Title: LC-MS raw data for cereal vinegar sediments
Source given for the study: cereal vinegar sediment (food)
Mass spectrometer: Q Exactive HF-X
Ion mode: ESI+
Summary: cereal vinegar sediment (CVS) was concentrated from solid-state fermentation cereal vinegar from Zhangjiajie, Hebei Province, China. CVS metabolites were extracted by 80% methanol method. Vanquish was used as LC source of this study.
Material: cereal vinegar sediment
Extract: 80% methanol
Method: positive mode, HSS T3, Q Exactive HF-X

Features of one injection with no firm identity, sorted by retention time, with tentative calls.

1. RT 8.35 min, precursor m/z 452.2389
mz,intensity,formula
70.0659,78,C4H8N+
72.0817,24,C4H10N+
81.0341,16,C5H5O+
84.0449,15,C4H6NO+
86.0972,100,C5H12N+
95.0499,11,C6H7O+
96.0449,12,C5H6NO+
102.0557,29,C4H8NO2+
110.0717,19,C5H8N3+
111.0447,18,C6H7O2+
116.0710,18,C5H10NO2+
120.0812,18,C8H10N+
124.0396,11,C6H6NO2+
130.0872,12,C6H12NO2+
132.1025,28,C6H14NO2+
144.1024,31,C7H14NO2+
146.0817,10,C6H12NO3+
156.0775,10,C6H10N3O2+
166.0870,12,C9H12NO2+
177.0554,12,C10H9O3+
178.0861,11,C10H12NO2+
194.0816,15,C10H12NO3+
197.1288,13,C10H17N2O2+
240.0992,12,C10H14N3O4+
259.1451,10,C15H19N2O2+
293.1499,45,C15H21N2O4+
339.1526,17,
452.2388,48,precursor
Best ion formula, uncertain: C22H34N3O7+. Estimated probability 0.53.

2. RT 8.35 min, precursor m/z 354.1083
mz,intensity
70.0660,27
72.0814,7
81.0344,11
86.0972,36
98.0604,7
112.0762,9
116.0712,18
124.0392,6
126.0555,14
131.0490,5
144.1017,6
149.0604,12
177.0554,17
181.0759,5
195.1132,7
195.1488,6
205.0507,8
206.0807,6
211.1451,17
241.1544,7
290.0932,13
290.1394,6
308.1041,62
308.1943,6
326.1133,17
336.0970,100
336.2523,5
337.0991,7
Mass differences fit CH2O2 to 308.1041, CH2O2 + H2O to 290.0932. By mass alone: 126.0555 C6H8NO2+, 116.0712 C5H10NO2+, 112.0762 C6H10NO+, 98.0604 C5H8NO+, 86.0972 C5H12N+, 72.0814 C4H10N+, 70.0660 C4H8N+. Commonly read as 86.0972 (leucine or isoleucine immonium), 70.0660 (proline immonium), though other structures fit.

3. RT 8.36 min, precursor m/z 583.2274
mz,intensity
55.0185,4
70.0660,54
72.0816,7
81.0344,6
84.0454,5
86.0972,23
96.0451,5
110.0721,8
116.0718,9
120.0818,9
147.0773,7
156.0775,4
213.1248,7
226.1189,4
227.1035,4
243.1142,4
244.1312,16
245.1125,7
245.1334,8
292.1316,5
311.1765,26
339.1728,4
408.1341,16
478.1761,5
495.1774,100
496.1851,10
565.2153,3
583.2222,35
Candidate ion formulas, none certain: C30H35N2O10+ 0.45. By mass alone: 147.0773 C5H11N2O3+, 120.0818 C8H10N+, 110.0721 C5H8N3+, 86.0972 C5H12N+, 81.0344 C5H5O+, 72.0816 C4H10N+, 70.0660 C4H8N+. Commonly read as 86.0972 (leucine or isoleucine immonium), 70.0660 (proline immonium), though other structures fit.

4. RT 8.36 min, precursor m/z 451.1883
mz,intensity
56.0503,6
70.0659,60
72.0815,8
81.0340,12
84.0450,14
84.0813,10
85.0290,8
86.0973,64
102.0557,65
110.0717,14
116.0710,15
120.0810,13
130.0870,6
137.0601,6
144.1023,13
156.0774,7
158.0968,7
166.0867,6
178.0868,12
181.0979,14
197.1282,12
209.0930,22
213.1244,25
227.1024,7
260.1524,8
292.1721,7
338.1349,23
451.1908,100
By mass alone: 158.0968 C11H12N+, 156.0774 C6H10N3O2+, 144.1023 C7H14NO2+, 130.0870 C6H12NO2+, 120.0810 C8H10N+, 116.0710 C5H10NO2+, 110.0717 C5H8N3+, 102.0557 C4H8NO2+, 86.0973 C5H12N+, 85.0290 C4H5O2+, 84.0813 C5H10N+, 84.0450 C4H6NO+, 81.0340 C5H5O+, 72.0815 C4H10N+, 70.0659 C4H8N+, 56.0503 C3H6N+. Commonly read as 120.0810 (phenylalanine immonium), 110.0717 (histidine immonium), 86.0973 (leucine or isoleucine immonium), though other structures fit.

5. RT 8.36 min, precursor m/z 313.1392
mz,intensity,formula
70.0661,22,C4H8N+
72.0816,17,C4H10N+
81.0343,28,C5H5O+
86.0972,65,C5H12N+
120.0812,15,C8H10N+
137.0711,20,C7H9N2O+
147.0923,46,C9H11N2+
149.0718,20,C8H9N2O+
151.0397,63,C8H7O3+
151.0868,37,C8H11N2O+
152.1075,87,C9H14NO+
154.0868,18,C8H12NO2+
165.1029,15,C9H13N2O+
168.0660,15,C8H10NO3+
175.0872,100,C10H11N2O+
180.0661,88,C9H10NO3+
193.0977,88,C10H13N2O2+
226.1113,18,
230.0669,15,C9H12NO6+ (loss of C5H9N)
235.1099,19,
253.1188,54,C12H17N2O4+ (loss of C2H4O2)
260.0673,20,
268.1189,51,C13H18NO5+ (loss of CH3NO)
269.0609,18,
285.0878,20,
290.1381,42,
295.1049,14,
295.1375,34,
Best ion formula, uncertain: C14H21N2O6+. Estimated probability 0.72.

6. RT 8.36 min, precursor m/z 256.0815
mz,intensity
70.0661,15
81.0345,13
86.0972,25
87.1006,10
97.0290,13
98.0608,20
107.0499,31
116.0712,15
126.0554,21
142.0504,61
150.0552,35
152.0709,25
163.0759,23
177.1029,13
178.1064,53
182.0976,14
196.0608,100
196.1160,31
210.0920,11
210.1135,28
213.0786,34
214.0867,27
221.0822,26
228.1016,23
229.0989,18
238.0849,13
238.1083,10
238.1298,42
C11H14NO6+; most likely C11H13NO6 as [M+H]+. No structure assigned.

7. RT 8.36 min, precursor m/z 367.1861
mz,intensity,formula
70.0659,46,C4H8N+
72.0815,15,C4H10N+
81.0343,27,C5H5O+
84.0453,17,C4H6NO+
84.0816,18,C5H10N+
86.0973,62,C5H12N+
111.0446,13,C6H7O2+
116.0712,14,C5H10NO2+
120.0455,18,C7H6NO+
120.0815,25,C8H10N+
122.0607,21,C7H8NO+
130.0867,16,C6H12NO2+
132.1024,30,C6H14NO2+
140.0350,26,C6H6NO3+
140.0714,20,C7H10NO2+
156.0779,12,
175.0747,13,
180.1032,14,C10H14NO2+
194.0818,100,C10H12NO3+
208.0970,16,C11H14NO3+
250.1623,23,
256.1749,21,
296.1665,49,
303.2072,41,
307.2021,35,
327.1150,30,
349.1354,25,
349.2158,86,
C18H27N2O6+; most likely C18H26N2O6 as [M+H]+. No structure assigned. A better scan would help confirm this. Estimated probability 0.74.

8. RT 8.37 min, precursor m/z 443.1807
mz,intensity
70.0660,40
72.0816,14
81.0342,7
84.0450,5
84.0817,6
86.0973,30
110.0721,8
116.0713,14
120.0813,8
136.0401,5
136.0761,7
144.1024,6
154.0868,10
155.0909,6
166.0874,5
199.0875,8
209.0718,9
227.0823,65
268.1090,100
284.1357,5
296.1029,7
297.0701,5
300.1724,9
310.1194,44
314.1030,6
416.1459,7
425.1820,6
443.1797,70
By mass alone: 154.0868 C8H12NO2+, 144.1024 C7H14NO2+, 136.0761 C8H10NO+, 120.0813 C8H10N+, 116.0713 C5H10NO2+, 110.0721 C5H8N3+, 86.0973 C5H12N+, 84.0817 C5H10N+, 84.0450 C4H6NO+, 81.0342 C5H5O+, 72.0816 C4H10N+, 70.0660 C4H8N+. Commonly read as 86.0973 (leucine or isoleucine immonium), 70.0660 (proline immonium), though other structures fit.

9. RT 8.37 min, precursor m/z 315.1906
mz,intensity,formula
70.0660,12,C4H8N+
72.0815,4,
81.0343,5,C5H5O+
84.0451,3,
86.0972,11,C5H12N+
105.0701,3,
116.0712,10,C5H10NO2+
144.1024,100,C7H14NO2+
156.0656,3,
156.1389,33,C9H18NO+
168.0659,8,C8H10NO3+
180.0654,5,
181.0695,8,
183.1138,4,
195.0933,4,
197.1294,6,C10H17N2O2+
202.0661,4,
213.0788,13,
214.0876,6,
220.0766,6,
228.1023,5,
255.1132,6,
256.0975,22,
269.1230,7,
270.1133,4,
297.0857,3,
297.1241,8,
298.1093,4,
C15H27N2O5+; most likely C15H26N2O5 as [M+H]+. No structure assigned. Estimated probability 0.72.

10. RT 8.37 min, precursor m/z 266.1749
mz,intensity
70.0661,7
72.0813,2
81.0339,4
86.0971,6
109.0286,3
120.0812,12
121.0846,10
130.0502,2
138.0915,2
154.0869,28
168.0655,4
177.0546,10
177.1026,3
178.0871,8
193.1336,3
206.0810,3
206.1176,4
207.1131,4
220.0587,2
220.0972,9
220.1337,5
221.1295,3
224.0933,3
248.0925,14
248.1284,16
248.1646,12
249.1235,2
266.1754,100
C15H24NO3+; most likely C15H23NO3 as [M+H]+. No structure assigned.

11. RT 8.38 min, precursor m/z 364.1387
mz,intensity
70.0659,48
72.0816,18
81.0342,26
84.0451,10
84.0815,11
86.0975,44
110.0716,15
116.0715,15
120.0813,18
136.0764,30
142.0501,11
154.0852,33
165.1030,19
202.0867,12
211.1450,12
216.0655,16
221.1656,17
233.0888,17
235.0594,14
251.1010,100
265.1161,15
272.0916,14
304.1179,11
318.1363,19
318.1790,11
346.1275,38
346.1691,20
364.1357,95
Mass differences fit C2H4O2 to 304.1179, C6H10O5 to 202.0867. By mass alone: 165.1030 C9H13N2O+, 142.0501 C6H8NO3+, 136.0764 C8H10NO+, 120.0813 C8H10N+, 116.0715 C5H10NO2+, 110.0716 C5H8N3+, 84.0815 C5H10N+, 84.0451 C4H6NO+, 81.0342 C5H5O+, 72.0816 C4H10N+, 70.0659 C4H8N+. Commonly read as 136.0764 (tyrosine immonium), 120.0813 (phenylalanine immonium), 110.0716 (histidine immonium), though other structures fit.

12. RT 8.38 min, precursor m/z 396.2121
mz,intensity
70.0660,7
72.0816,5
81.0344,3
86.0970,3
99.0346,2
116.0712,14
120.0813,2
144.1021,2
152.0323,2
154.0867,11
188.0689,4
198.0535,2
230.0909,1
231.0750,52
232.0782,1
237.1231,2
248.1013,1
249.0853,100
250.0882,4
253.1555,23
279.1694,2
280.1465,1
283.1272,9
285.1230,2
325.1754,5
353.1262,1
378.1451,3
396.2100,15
By mass alone: 154.0867 C8H12NO2+, 116.0712 C5H10NO2+, 72.0816 C4H10N+, 70.0660 C4H8N+.

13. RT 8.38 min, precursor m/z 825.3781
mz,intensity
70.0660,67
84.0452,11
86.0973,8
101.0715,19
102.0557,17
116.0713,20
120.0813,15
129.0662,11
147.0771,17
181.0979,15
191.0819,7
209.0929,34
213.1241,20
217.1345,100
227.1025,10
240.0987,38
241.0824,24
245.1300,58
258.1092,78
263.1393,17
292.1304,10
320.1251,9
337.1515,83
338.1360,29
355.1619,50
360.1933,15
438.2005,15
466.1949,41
By mass alone: 147.0771 C5H11N2O3+, 129.0662 C5H9N2O2+, 120.0813 C8H10N+, 116.0713 C5H10NO2+, 102.0557 C4H8NO2+, 101.0715 C4H9N2O+, 86.0973 C5H12N+, 84.0452 C4H6NO+, 70.0660 C4H8N+. Commonly read as 120.0813 (phenylalanine immonium), 70.0660 (proline immonium), though other structures fit.

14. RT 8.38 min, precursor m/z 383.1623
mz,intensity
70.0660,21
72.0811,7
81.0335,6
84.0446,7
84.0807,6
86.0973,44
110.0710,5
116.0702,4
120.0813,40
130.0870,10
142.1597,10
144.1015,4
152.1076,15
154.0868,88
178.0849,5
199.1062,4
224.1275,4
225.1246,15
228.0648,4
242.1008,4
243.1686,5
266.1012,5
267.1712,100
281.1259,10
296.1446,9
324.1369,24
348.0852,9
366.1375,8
Candidate ion formulas, none certain: C18H27N2O5S+ 0.12. By mass alone: 154.0868 C8H12NO2+, 152.1076 C9H14NO+, 142.1597 C9H20N+, 130.0870 C6H12NO2+, 120.0813 C8H10N+, 86.0973 C5H12N+, 84.0807 C5H10N+, 84.0446 C4H6NO+, 81.0335 C5H5O+, 72.0811 C4H10N+. Commonly read as 120.0813 (phenylalanine immonium), 86.0973 (leucine or isoleucine immonium), though other structures fit.

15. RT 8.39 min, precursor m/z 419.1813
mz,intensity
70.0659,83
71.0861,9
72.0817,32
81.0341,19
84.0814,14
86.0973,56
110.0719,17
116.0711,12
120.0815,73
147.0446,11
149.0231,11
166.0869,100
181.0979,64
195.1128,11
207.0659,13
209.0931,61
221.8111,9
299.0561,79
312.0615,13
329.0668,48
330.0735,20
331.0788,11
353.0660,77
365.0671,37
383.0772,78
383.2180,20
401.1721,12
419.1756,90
Candidate ion formulas, none certain: C21H27N2O7+ 0.59. The first would be C21H26N2O7 as [M+H]+. If C21H27N2O7+: main product ions: 401.1721 C21H25N2O6+, 209.0931 C10H13N2O3+, 207.0659 C11H11O4+, 195.1128 C10H15N2O2+, 181.0979 C9H13N2O2+, 166.0869 C9H12NO2+, 149.0231 C8H5O3+, 147.0446 C9H7O2+, 120.0815 C8H10N+, 116.0711 C5H10NO2+, 86.0973 C5H12N+, 84.0814 C5H10N+, 81.0341 C5H5O+, 72.0817 C4H10N+, 71.0861 C5H11+, 70.0659 C4H8N+. Mass differences fit H2O to 401.1721.

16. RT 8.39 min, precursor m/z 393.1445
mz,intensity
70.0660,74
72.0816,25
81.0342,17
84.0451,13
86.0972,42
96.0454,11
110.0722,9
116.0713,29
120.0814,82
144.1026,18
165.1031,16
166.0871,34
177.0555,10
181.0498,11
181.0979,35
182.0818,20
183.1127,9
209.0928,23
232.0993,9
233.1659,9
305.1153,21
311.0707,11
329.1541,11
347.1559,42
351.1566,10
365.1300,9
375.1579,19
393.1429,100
By mass alone: 166.0871 C9H12NO2+, 165.1031 C9H13N2O+, 144.1026 C7H14NO2+, 120.0814 C8H10N+, 116.0713 C5H10NO2+, 110.0722 C5H8N3+, 96.0454 C5H6NO+, 86.0972 C5H12N+, 84.0451 C4H6NO+, 81.0342 C5H5O+, 72.0816 C4H10N+. Commonly read as 120.0814 (phenylalanine immonium), 86.0972 (leucine or isoleucine immonium), 84.0451 (glutamate or glutamine fragment), though other structures fit.

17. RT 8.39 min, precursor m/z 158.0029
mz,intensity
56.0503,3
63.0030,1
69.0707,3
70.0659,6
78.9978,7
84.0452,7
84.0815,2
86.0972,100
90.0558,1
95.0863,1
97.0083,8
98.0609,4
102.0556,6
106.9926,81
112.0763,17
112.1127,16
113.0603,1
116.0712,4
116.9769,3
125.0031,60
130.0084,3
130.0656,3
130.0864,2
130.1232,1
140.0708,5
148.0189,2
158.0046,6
No annotation.

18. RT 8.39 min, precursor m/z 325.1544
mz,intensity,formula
69.0706,2,C5H9+
70.0660,4,C4H8N+
81.0344,1,C5H5O+
86.0972,7,C5H12N+
87.1005,2,
96.0452,12,C5H6NO+
97.0484,5,
98.0499,2,
110.0720,1,
112.0402,2,C5H6NO2+
116.0712,1,C5H10NO2+
130.0869,2,C6H12NO2+
131.0893,1,
132.1022,3,C6H14NO2+
133.1064,2,
134.1072,1,
183.1510,1,
184.1521,2,
211.1446,1,
223.0718,1,
244.1218,3,C14H16N2O2+•
252.1026,15,C16H14NO2+ (loss of C3H7NO)
265.0862,1,C17H13O3+ (loss of C2H8N2)
272.0924,1,
279.1400,2,
283.1451,1,C17H19N2O2+ (loss of C2H2O)
293.0818,1,
325.1557,100,precursor
C19H21N2O3+; most likely C19H20N2O3 as [M+H]+. No structure assigned. Estimated probability 0.78.

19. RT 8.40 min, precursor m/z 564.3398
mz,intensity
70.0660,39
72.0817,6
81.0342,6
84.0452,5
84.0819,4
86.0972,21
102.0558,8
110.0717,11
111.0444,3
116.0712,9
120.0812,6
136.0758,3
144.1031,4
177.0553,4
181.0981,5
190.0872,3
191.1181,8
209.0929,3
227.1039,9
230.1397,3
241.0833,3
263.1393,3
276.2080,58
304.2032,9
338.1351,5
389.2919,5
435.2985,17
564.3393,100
Mass differences fit C5H7NO3 to 435.2985. By mass alone: 120.0812 C8H10N+, 116.0712 C5H10NO2+, 111.0444 C6H7O2+, 110.0717 C5H8N3+, 102.0558 C4H8NO2+, 86.0972 C5H12N+, 84.0452 C4H6NO+, 81.0342 C5H5O+. Commonly read as 110.0717 (histidine immonium), 86.0972 (leucine or isoleucine immonium), though other structures fit.
